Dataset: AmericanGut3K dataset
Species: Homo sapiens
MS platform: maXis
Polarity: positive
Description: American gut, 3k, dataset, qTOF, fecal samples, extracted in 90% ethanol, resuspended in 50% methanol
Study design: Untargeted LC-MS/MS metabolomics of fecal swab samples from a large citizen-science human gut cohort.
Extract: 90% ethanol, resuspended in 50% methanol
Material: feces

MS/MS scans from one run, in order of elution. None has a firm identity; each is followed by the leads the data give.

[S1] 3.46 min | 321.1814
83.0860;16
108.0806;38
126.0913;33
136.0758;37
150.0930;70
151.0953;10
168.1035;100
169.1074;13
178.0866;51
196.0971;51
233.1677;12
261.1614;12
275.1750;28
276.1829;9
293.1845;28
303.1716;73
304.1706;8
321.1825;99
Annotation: C17H25N2O4+; most likely C17H24N2O4 as [M+H]+. No structure assigned. Confidence 0.91.
Peak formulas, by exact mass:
m/z 83.0860 C6H11+
m/z 108.0806 C7H10N+
m/z 126.0913 C7H12NO+
m/z 136.0758 C8H10NO+
m/z 178.0866 C10H12NO2+
m/z 196.0971 C10H14NO3+
m/z 275.1750 C16H23N2O2+ loss of CH2O2
m/z 293.1845 C16H25N2O3+ loss of CO
m/z 303.1716 C17H23N2O3+ loss of H2O
m/z 321.1825 precursor

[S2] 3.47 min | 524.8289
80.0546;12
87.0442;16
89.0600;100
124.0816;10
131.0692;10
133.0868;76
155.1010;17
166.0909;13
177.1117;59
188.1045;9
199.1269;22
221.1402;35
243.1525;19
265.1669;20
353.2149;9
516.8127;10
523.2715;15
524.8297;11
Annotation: Small ions: 89.0600 C4H9O2+, 87.0442 C4H7O2+.

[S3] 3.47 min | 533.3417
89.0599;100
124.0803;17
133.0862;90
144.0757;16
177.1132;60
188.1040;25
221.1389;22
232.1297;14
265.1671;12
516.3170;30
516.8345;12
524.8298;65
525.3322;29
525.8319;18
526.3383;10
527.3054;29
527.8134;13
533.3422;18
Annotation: Small ions: 144.0757 C5H10N3O2+, 89.0599 C4H9O2+.

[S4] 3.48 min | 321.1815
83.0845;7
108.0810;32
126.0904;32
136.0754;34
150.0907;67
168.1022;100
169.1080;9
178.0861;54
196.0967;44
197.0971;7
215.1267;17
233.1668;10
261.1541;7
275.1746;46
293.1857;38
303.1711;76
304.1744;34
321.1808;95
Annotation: C17H25N2O4+; most likely C17H24N2O4 as [M+H]+. No structure assigned. Confidence 0.90.
Peak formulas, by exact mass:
m/z 83.0845 C6H11+
m/z 108.0810 C7H10N+
m/z 126.0904 C7H12NO+
m/z 136.0754 C8H10NO+
m/z 150.0907 C9H12NO+
m/z 168.1022 C9H14NO2+
m/z 178.0861 C10H12NO2+
m/z 196.0967 C10H14NO3+
m/z 215.1267 C11H19O4+
m/z 275.1746 C16H23N2O2+ loss of CH2O2
m/z 293.1857 C16H25N2O3+ loss of CO
m/z 303.1711 C17H23N2O3+ loss of H2O
m/z 321.1808 precursor

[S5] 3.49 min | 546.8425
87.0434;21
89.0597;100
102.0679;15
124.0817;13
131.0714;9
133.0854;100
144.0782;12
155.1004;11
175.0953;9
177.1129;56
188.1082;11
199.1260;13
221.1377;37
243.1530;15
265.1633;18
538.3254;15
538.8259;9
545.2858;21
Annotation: Small ions: 89.0597 C4H9O2+, 87.0434 C4H7O2+.

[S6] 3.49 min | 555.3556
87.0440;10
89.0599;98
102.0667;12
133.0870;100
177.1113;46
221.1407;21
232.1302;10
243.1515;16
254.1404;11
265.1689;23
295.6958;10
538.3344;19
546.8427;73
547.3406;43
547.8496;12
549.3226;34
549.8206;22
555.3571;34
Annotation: Ion formula probably C30H51O9+. A better scan would help confirm this.

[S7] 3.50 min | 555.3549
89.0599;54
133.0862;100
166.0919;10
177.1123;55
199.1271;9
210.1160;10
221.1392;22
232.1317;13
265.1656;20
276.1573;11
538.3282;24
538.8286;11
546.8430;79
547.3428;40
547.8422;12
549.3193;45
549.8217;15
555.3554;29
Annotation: Ion formula probably C30H51O9+. A better scan would help confirm this. Confidence 0.54.
Peak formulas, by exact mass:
m/z 89.0599 C4H9O2+
m/z 177.1123 C8H17O4+
m/z 221.1392 C10H21O5+
m/z 265.1656 C12H25O6+
m/z 555.3554 precursor

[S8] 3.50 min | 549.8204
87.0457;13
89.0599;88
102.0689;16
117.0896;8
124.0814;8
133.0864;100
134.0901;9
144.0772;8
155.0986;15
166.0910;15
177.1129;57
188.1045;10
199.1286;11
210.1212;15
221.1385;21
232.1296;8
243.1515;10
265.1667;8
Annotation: Small ions: 89.0599 C4H9O2+.

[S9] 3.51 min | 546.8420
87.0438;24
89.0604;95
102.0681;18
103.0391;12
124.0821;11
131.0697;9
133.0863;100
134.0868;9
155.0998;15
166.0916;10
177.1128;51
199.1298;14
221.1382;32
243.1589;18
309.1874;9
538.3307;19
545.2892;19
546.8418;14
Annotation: Small ions: 103.0391 C4H7O3+, 89.0604 C4H9O2+, 87.0438 C4H7O2+.

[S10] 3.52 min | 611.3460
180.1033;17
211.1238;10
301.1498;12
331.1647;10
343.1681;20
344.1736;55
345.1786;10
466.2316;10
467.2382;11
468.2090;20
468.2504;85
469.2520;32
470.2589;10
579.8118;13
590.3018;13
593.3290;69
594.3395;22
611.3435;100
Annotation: C33H47N4O7+; most likely C33H46N4O7 as [M+H]+. No structure assigned. A better scan would help confirm this. Confidence 0.81.
Peak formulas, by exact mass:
m/z 211.1238 C14H15N2+
m/z 301.1498 C12H21N4O5+
m/z 331.1647 C18H23N2O4+
m/z 343.1681 C24H23O2+
m/z 344.1736 C22H22N3O+
m/z 466.2316 C26H32N3O5+
m/z 467.2382 C26H33N3O5+•
m/z 468.2090 C25H30N3O6+
m/z 593.3290 C33H45N4O6+ loss of H2O
m/z 594.3395 C33H46N4O6+•
m/z 611.3435 precursor

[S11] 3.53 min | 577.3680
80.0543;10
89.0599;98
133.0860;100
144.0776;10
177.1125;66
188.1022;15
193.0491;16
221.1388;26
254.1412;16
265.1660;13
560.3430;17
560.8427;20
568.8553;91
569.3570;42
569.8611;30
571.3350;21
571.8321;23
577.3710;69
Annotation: Neutral losses: NH3 to 560.3430. Small ions: 89.0599 C4H9O2+.

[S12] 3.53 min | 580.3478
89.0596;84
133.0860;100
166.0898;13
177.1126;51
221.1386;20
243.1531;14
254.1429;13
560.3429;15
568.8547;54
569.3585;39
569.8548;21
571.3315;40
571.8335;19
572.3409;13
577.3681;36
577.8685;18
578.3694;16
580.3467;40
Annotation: Neutral losses: HF to 560.3429. Small ions: 89.0596 C4H9O2+.

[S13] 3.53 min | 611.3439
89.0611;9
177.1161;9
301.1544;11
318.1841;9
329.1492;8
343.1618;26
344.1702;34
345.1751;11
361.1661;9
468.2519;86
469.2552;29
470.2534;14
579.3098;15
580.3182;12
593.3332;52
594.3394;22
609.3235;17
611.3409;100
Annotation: C33H47N4O7+; most likely C33H46N4O7 as [M+H]+. No structure assigned. Likely class: Tetrapyrroles and derivatives. Confidence 0.90.
Possible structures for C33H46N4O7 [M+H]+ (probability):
CCC1C(C=C2NC(Cc3[nH]c(CC4NC(=O)C(C(C)O)=C4C)c(C)c3CCC(=O)O)=C(CCC(=O)O)C2C)NC(=O)C1C 0.06
CC=C1C(O)NC(Cc2[nH]c(C=c3[nH]c(=C(O)C4NC(=O)C(C)C4CC)c(C)c3CCC(=O)O)c(CCC(=O)O)c2C)C1C 0.06
not listed 0.88
Peak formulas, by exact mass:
m/z 301.1544 C17H21N2O3+
m/z 318.1841 C22H24NO+
m/z 329.1492 C18H21N2O4+
m/z 344.1702 C16H26NO7+
m/z 468.2519 C31H34NO3+
m/z 470.2534 C27H36NO6+
m/z 593.3332 C33H45N4O6+ loss of H2O
m/z 611.3409 precursor

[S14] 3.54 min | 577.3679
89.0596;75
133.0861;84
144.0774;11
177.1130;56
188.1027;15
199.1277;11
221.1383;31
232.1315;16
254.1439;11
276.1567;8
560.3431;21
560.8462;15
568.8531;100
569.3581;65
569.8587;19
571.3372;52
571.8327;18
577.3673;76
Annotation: Small ions: 89.0596 C4H9O2+.

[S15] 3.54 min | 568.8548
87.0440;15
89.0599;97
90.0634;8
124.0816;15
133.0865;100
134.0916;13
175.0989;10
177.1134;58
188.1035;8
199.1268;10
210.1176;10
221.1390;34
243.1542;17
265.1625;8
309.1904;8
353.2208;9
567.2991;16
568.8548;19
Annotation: Small ions: 89.0599 C4H9O2+, 87.0440 C4H7O2+.

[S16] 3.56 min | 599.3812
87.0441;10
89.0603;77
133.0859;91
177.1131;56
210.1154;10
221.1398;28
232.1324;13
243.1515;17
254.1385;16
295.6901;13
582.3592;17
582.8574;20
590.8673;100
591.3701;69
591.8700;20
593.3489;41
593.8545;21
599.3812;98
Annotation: Small ions: 89.0603 C4H9O2+, 87.0441 C4H7O2+.

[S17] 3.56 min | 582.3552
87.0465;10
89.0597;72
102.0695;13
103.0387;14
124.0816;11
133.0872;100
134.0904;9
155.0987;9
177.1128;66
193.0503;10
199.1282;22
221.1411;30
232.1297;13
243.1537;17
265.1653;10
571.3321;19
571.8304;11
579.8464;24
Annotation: Small ions: 103.0387 C4H7O3+, 89.0597 C4H9O2+.

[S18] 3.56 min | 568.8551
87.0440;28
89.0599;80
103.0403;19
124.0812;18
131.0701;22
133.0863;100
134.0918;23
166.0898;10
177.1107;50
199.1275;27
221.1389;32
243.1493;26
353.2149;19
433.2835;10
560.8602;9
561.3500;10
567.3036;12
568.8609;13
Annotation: Small ions: 89.0599 C4H9O2+, 87.0440 C4H7O2+.

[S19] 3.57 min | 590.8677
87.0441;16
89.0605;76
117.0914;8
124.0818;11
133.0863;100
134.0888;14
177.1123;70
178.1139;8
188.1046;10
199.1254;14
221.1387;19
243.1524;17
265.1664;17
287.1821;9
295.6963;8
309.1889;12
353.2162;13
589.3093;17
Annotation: Small ions: 117.0914 C6H13O2+, 89.0605 C4H9O2+, 87.0441 C4H7O2+.

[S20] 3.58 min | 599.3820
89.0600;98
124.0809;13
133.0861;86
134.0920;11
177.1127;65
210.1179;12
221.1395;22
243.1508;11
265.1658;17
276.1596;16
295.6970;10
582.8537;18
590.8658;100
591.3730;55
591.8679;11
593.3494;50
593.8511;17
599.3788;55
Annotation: Small ions: 89.0600 C4H9O2+.

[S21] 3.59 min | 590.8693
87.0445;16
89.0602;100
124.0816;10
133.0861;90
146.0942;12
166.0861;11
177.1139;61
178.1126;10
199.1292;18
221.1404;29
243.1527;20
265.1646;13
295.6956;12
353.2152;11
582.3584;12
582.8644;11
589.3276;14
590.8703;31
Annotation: Small ions: 89.0602 C4H9O2+, 87.0445 C4H7O2+.

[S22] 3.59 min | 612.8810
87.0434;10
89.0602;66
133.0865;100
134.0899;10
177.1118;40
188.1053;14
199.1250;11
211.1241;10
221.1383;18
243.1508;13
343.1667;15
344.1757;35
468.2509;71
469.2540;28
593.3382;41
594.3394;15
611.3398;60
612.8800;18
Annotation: Small ions: 89.0602 C4H9O2+, 87.0434 C4H7O2+.

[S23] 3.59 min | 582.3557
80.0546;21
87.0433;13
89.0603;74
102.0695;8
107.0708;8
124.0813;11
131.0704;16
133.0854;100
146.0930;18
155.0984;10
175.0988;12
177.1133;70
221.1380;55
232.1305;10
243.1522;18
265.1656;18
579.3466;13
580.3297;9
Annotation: Small ions: 131.0704 C6H11O3+, 107.0708 C4H11O3+, 89.0603 C4H9O2+, 87.0433 C4H7O2+.

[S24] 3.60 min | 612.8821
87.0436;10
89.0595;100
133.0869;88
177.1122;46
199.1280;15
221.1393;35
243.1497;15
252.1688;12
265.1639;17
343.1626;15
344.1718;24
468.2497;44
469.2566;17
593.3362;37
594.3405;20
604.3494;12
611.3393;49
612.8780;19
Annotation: Small ions: 89.0595 C4H9O2+, 87.0436 C4H7O2+.

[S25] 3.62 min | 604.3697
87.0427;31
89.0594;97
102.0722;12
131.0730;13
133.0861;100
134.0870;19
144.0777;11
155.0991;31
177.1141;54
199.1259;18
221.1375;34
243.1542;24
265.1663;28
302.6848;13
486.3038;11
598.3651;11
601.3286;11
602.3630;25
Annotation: Ion formula probably C30H54NO11+. A better scan would help confirm this. Confidence 0.89.
Peak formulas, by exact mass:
m/z 89.0594 C4H9O2+
m/z 131.0730 C9H9N+•
m/z 177.1141 C11H15NO+•
m/z 221.1375 C10H21O5+
m/z 265.1663 C15H23NO3+•
m/z 486.3038 C25H44NO8+
